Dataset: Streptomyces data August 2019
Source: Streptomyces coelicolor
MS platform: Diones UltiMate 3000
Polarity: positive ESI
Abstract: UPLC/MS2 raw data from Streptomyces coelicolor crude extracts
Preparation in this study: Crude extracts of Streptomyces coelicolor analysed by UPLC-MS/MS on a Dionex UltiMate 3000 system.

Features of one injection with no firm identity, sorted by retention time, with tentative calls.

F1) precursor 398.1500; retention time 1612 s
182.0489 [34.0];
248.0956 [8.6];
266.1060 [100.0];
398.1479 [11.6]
[M+H]+ of C16H23N5O5S, probably 2-Methylthioribosyl-trans-zeatin, CSc1nc(NCC=C(C)CO)c2ncn(C3OC(CO)C(O)C3O)c2n1.
Possible structures for C16H23N5O5S [M+H]+ (probability): 2-Methylthioribosyl-trans-zeatin, CSc1nc(NCC=C(C)CO)c2ncn(C3OC(CO)C(O)C3O)c2n1, p=0.71; something else, p=0.29
Peak formulas, by exact mass: m/z 398.1479 C16H24N5O5S+ precursor; m/z 266.1060 C11H16N5OS+

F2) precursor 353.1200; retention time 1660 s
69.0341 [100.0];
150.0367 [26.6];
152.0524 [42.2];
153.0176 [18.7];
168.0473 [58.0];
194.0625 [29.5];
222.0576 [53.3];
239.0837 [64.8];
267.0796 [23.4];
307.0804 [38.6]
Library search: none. No confident formula. Small ions: 69.0341 C4H5O+.

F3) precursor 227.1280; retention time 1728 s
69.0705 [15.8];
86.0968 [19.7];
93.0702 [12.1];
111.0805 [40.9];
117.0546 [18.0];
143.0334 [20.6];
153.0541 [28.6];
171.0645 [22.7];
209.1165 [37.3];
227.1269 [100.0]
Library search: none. No confident formula. Losses from the precursor: H2O to 209.1165, C4H8 to 171.0645. Small ions: 117.0546 C5H9O3+, 111.0805 C7H11O+, 93.0702 C7H9+, 86.0968 C5H12N+, 69.0705 C5H9+.

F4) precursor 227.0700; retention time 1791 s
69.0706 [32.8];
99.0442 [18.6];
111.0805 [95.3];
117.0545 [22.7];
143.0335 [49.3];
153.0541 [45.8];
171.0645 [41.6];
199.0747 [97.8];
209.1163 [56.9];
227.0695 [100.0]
Ion C14H11O3+, likely [M+H]+ of C14H10O3; structure open.

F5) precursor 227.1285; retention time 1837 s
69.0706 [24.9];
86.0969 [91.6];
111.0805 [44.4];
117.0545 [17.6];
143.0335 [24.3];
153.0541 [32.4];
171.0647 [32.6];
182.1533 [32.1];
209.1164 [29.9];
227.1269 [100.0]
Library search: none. No confident formula. Losses from the precursor: H2O to 209.1164, C4H8 to 171.0647. Small ions: 117.0545 C5H9O3+, 111.0805 C7H11O+, 86.0969 C5H12N+, 69.0706 C5H9+.

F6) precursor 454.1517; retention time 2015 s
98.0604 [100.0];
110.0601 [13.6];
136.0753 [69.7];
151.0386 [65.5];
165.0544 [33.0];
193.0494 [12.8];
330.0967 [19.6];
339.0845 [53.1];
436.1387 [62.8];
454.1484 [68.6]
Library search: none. Formula candidates: C24H24NO8+ 0.65; C19H29NNaO8S+ 0.29. If C24H24NO8+: peaks explained: 436.1387 C24H22NO7+, 339.0845 C19H15O6+, 330.0967 C17H16NO6+, 193.0494 C10H9O4+, 165.0544 C9H9O3+, 151.0386 C8H7O3+, 136.0753 C8H10NO+, 110.0601 C6H8NO+, 98.0604 C5H8NO+. Losses from the precursor: H2O to 436.1387.

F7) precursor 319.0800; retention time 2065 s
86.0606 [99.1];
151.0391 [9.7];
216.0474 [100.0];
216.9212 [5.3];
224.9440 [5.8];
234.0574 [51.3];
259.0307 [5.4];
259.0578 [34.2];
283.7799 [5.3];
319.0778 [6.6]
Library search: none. No confident formula. Losses from the precursor: C2H4O2 to 259.0578. Small ions: 86.0606 C4H8NO+.

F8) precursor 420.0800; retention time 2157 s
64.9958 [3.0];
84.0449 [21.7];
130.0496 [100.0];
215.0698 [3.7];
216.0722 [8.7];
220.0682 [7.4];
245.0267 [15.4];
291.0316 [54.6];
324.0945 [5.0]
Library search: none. Formula candidates: C20H17F2NO5P+ 0.49; C19H13F3N3O5+ 0.46. Small ions: 130.0496 C5H8NO3+, 84.0449 C4H6NO+.

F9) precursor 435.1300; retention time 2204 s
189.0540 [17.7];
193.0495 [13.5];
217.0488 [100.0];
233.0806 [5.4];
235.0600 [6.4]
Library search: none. Formula candidates: C22H19N4O6+ 0.25.

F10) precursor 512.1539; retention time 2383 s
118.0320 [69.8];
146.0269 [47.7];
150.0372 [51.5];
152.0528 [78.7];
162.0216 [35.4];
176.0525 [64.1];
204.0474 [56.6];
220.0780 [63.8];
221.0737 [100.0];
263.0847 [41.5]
Tentative composition C22H30N3O7S2+.
Peak formulas, by exact mass: m/z 221.0737 C11H13N2OS+; m/z 220.0780 C12H14NOS+; m/z 204.0474 C11H10NOS+; m/z 176.0525 C10H10NS+; m/z 162.0216 C5H8NO3S+; m/z 152.0528 C8H10NS+; m/z 150.0372 C8H8NS+; m/z 146.0269 C5H8NO2S+; m/z 118.0320 C4H8NOS+

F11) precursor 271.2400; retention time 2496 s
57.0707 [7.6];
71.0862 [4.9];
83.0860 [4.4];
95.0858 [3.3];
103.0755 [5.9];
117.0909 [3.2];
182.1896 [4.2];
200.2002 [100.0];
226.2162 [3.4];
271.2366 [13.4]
Tentative composition C15H31N2O2+. A better scan would help confirm this.
Peak formulas, by exact mass: m/z 271.2366 C15H31N2O2+ precursor; m/z 200.2002 C12H26NO+ (C3H5NO lost); m/z 182.1896 C12H24N+ (C3H7NO2 lost); m/z 103.0755 C5H11O2+; m/z 83.0860 C6H11+; m/z 71.0862 C5H11+; m/z 57.0707 C4H9+

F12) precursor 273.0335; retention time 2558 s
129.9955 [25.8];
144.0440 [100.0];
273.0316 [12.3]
Tentatively Indolokine A5, O=C(O)c1csc(C(=O)c2c[nH]c3ccccc23)n1 or a related isomer (C13H8N2O3S, [M+H]+).
Possible structures for C13H8N2O3S [M+H]+ (probability): Indolokine A5, O=C(O)c1csc(C(=O)c2c[nH]c3ccccc23)n1, p=0.28; something else, p=0.72
Peak formulas, by exact mass: m/z 273.0316 C13H9N2O3S+ precursor; m/z 144.0440 C9H6NO+; m/z 129.9955 C4H4NO2S+

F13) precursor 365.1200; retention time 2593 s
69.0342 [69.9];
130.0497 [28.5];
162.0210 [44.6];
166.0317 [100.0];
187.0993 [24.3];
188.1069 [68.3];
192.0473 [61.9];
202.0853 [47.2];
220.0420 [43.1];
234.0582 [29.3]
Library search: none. Formula candidates: C14H25N2O5S2+ 0.10. Small ions: 130.0497 C5H8NO3+, 69.0342 C4H5O+.

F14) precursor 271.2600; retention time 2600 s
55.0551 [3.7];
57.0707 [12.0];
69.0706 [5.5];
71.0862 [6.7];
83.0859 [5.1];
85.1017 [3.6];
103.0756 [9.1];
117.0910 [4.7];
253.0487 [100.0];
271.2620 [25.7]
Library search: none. No confident formula. Small ions: 71.0862 C5H11+, 69.0706 C5H9+, 57.0707 C4H9+.

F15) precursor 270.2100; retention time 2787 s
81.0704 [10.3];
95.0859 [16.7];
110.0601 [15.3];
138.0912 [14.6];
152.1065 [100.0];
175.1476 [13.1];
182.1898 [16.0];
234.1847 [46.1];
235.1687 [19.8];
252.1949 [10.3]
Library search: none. No confident formula.

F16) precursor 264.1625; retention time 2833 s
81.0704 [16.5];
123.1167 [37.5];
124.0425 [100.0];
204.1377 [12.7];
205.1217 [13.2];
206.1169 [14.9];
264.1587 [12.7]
Ion C12H26NO3S+, likely [M+H]+ of C12H25NO3S; structure open.
Peak formulas, by exact mass: m/z 124.0425 C3H10NO2S+; m/z 123.1167 C9H15+; m/z 81.0704 C6H9+

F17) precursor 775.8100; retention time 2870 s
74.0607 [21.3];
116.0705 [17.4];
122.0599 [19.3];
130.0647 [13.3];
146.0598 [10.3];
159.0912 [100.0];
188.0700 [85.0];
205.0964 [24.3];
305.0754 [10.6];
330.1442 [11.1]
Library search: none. No confident formula. Small ions: 159.0912 C10H11N2+, 130.0647 C9H8N+, 116.0705 C5H10NO2+, 74.0607 C3H8NO+.

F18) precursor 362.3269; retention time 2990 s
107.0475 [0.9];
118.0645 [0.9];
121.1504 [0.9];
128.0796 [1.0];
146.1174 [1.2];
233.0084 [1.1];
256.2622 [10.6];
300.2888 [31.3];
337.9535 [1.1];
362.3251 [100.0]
Tentative composition C20H44NO4+. A better scan would help confirm this.
Possible structures for C20H43NO4 [M+H]+ (probability): CCCCCCCCCCCCN(CCOCCO)CCOCCO, p=0.13; something else, p=0.87
Peak formulas, by exact mass: m/z 362.3251 C20H44NO4+ precursor; m/z 300.2888 C18H38NO2+ (C2H6O2 lost); m/z 256.2622 C16H34NO+

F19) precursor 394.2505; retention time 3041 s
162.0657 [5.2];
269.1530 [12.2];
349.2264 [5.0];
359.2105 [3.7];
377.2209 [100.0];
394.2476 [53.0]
Tentative composition C24H32N3O2+. A better scan would help confirm this.
Peak formulas, by exact mass: m/z 394.2476 C24H32N3O2+ precursor; m/z 377.2209 C24H29N2O2+ (NH3 lost); m/z 349.2264 C23H29N2O+ (CH3NO lost); m/z 269.1530 C18H21O2+; m/z 162.0657 C8H8N3O+

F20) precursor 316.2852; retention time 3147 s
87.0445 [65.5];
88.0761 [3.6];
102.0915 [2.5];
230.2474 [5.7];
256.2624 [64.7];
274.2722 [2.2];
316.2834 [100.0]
Tentatively 2-[dodecyl(2-hydroxyethyl)amino]ethyl acetate, CCCCCCCCCCCCN(CCO)CCOC(C)=O or a related isomer (C18H37NO3, [M+H]+).
Possible structures for C18H37NO3 [M+H]+ (probability): 2-[dodecyl(2-hydroxyethyl)amino]ethyl acetate, CCCCCCCCCCCCN(CCO)CCOC(C)=O, p=0.59; something else, p=0.41
Peak formulas, by exact mass: m/z 316.2834 C18H38NO3+ precursor; m/z 256.2624 C16H34NO+ (C2H4O2 lost); m/z 230.2474 C14H32NO+ (C4H6O2 lost); m/z 88.0761 C4H10NO+; m/z 87.0445 C4H7O2+

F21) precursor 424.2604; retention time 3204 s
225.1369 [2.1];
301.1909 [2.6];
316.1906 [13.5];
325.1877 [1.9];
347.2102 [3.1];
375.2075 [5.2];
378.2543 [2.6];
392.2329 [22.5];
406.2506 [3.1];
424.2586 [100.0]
Tentative composition C25H34N3O3+. Another ion of the same compound would help confirm this.
Peak formulas, by exact mass: m/z 424.2586 C25H34N3O3+ precursor; m/z 392.2329 C24H30N3O2+ (CH4O lost); m/z 378.2543 C24H32N3O+ (CH2O2 lost); m/z 375.2075 C24H27N2O2+ (CH7NO lost); m/z 347.2102 C23H27N2O+ (C2H7NO2 lost); m/z 316.1906 C19H26NO3+; m/z 301.1909 C18H25N2O2+

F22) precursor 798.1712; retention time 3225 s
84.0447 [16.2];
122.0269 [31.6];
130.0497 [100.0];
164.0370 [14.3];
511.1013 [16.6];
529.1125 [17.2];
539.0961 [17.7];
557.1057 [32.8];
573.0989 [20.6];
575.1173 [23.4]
Tentative composition C37H36NO17S+.
Peak formulas, by exact mass: m/z 511.1013 C29H19O9+; m/z 164.0370 C5H10NO3S+; m/z 130.0497 C5H8NO3+; m/z 122.0269 C3H8NO2S+; m/z 84.0447 C4H6NO+

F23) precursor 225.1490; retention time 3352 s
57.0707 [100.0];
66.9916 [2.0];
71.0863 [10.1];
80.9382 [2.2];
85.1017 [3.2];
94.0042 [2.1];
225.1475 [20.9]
Tentative composition C13H21O3+.
Peak formulas, by exact mass: m/z 225.1475 C13H21O3+ precursor; m/z 71.0863 C5H11+; m/z 57.0707 C4H9+

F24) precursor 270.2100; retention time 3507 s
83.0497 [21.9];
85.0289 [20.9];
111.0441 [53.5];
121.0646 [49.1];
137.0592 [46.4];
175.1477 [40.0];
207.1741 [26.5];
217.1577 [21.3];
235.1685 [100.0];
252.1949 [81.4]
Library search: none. No confident formula.

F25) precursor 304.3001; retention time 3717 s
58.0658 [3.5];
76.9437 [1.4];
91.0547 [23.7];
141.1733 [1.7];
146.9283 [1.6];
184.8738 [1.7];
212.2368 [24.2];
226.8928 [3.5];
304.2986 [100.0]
[M]+ of C21H38N; probably Benzododecinium, CCCCCCCCCCCC[N+](C)(C)Cc1ccccc1 or a near isomer.
Possible structures for C21H38N [M]+ (probability): Benzododecinium, CCCCCCCCCCCC[N+](C)(C)Cc1ccccc1, p=0.71; something else, p=0.29
Peak formulas, by exact mass: m/z 304.2986 C21H38N+ precursor; m/z 212.2368 C14H30N+ (C7H8 lost); m/z 91.0547 C7H7+; m/z 58.0658 C3H8N+

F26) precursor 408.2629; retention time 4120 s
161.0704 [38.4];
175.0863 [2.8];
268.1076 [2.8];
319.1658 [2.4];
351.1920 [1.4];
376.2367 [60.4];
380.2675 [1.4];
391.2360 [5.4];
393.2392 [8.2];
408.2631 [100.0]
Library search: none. Formula candidates: C25H34N3O2+ 0.70. The first would be C25H33N3O2 as [M+H]+. If C25H34N3O2+: fragments: 391.2360 C25H31N2O2+, 376.2367 C24H30N3O+, 268.1076 C15H14N3O2+, 175.0863 C10H11N2O+, 161.0704 C9H9N2O+. Losses from the precursor: CH4O to 376.2367.

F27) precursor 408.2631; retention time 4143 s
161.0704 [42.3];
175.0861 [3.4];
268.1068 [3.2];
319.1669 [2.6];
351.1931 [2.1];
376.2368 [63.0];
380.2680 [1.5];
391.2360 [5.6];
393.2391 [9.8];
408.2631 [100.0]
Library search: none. Formula candidates: C25H34N3O2+ 0.77. The first would be C25H33N3O2 as [M+H]+. If C25H34N3O2+: fragments: 391.2360 C25H31N2O2+, 376.2368 C24H30N3O+, 268.1068 C15H14N3O2+, 175.0861 C10H11N2O+, 161.0704 C9H9N2O+. Losses from the precursor: CH4O to 376.2368.

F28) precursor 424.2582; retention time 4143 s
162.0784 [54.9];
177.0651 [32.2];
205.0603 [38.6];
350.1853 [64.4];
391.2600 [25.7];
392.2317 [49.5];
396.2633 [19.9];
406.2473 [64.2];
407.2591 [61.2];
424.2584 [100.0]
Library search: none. No confident formula. Losses from the precursor: H2O to 406.2473, CO to 396.2633, CH4O to 392.2317.

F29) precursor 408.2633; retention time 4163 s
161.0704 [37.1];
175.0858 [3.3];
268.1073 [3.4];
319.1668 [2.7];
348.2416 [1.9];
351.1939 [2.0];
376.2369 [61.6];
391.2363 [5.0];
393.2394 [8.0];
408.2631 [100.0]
Tentative composition C25H34N3O2+. A better scan would help confirm this.
Possible structures for C25H33N3O2 [M+H]+ (probability): Premarineosin A, COC1=CC(c2ccc[nH]2)=NC12OC(C)CC1CCCCCCCc3ccc([nH]3)C12, p=0.27; COC1=CC(c2ccc[nH]2)=NC1=Cc1ccc(CCCCCCCCCC(C)=O)[nH]1, p=0.05; something else, p=0.68
Peak formulas, by exact mass: m/z 408.2631 C25H34N3O2+ precursor; m/z 393.2394 C24H31N3O2+•; m/z 391.2363 C25H31N2O2+ (NH3 lost); m/z 376.2369 C24H30N3O+ (CH4O lost); m/z 268.1073 C15H14N3O2+; m/z 175.0858 C10H11N2O+; m/z 161.0704 C9H9N2O+

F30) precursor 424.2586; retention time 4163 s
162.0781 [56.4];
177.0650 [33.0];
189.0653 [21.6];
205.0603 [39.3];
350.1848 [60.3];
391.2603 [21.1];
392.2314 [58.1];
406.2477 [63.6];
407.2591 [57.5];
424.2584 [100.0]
Tentative composition C25H34N3O3+. A better scan would help confirm this.
Peak formulas, by exact mass: m/z 424.2584 C25H34N3O3+ precursor; m/z 406.2477 C25H32N3O2+ (H2O lost); m/z 392.2314 C24H30N3O2+ (CH4O lost); m/z 350.1848 C21H24N3O2+ (C4H10O lost); m/z 205.0603 C10H9N2O3+; m/z 189.0653 C10H9N2O2+; m/z 177.0650 C9H9N2O2+; m/z 162.0781 C9H10N2O+•

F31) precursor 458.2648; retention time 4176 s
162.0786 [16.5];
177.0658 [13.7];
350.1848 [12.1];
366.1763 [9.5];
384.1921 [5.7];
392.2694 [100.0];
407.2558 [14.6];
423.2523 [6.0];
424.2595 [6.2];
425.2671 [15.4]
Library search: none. Formula candidates: C25H36N3O5+ 0.26.

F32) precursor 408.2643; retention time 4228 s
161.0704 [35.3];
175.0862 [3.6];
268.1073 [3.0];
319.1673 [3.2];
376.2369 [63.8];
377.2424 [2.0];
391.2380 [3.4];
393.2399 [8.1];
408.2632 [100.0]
Tentative composition C25H34N3O2+. A better scan would help confirm this.
Peak formulas, by exact mass: m/z 408.2632 C25H34N3O2+ precursor; m/z 393.2399 C24H31N3O2+•; m/z 391.2380 C25H31N2O2+ (NH3 lost); m/z 376.2369 C24H30N3O+ (CH4O lost); m/z 268.1073 C15H14N3O2+; m/z 175.0862 C10H11N2O+; m/z 161.0704 C9H9N2O+

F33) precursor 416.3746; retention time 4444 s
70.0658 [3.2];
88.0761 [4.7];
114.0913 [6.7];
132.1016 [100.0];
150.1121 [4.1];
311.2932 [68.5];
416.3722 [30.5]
Tentatively CCCCCCCCCCCCCCCCCC(=O)OCCN(CCO)CCO or a related isomer (C24H49NO4, [M+H]+). Likely class: Fatty Acyls.
Possible structures for C24H49NO4 [M+H]+ (probability): CCCCCCCCCCCCCCCCCC(=O)OCCN(CCO)CCO, p=0.64; something else, p=0.36
Peak formulas, by exact mass: m/z 416.3722 C24H50NO4+ precursor; m/z 311.2932 C20H39O2+; m/z 150.1121 C6H16NO3+; m/z 132.1016 C6H14NO2+; m/z 114.0913 C6H12NO+; m/z 88.0761 C4H10NO+

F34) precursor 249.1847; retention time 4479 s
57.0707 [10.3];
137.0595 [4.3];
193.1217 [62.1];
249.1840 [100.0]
[M+H]+ of C16H24O2, probably 3',5'-Bis(tert-butyl)-4'-hydroxyacetophenone, CC(=O)c1cc(C(C)(C)C)c(O)c(C(C)(C)C)c1.
Possible structures for C16H24O2 [M+H]+ (probability): 3',5'-Bis(tert-butyl)-4'-hydroxyacetophenone, CC(=O)c1cc(C(C)(C)C)c(O)c(C(C)(C)C)c1, p=0.76; 1-(3,5-ditert-butyl-2-hydroxyphenyl)ethanone, CC(=O)c1cc(C(C)(C)C)cc(C(C)(C)C)c1O, p=0.03; 7-tert-butyl-2,2,8-trimethyl-3,4-dihydrochromen-6-ol, Cc1c2c(cc(O)c1C(C)(C)C)CCC(C)(C)O2, p=0.03; something else, p=0.18
Peak formulas, by exact mass: m/z 249.1840 C16H25O2+ precursor; m/z 193.1217 C12H17O2+ (C4H8 lost); m/z 137.0595 C8H9O2+; m/z 57.0707 C4H9+
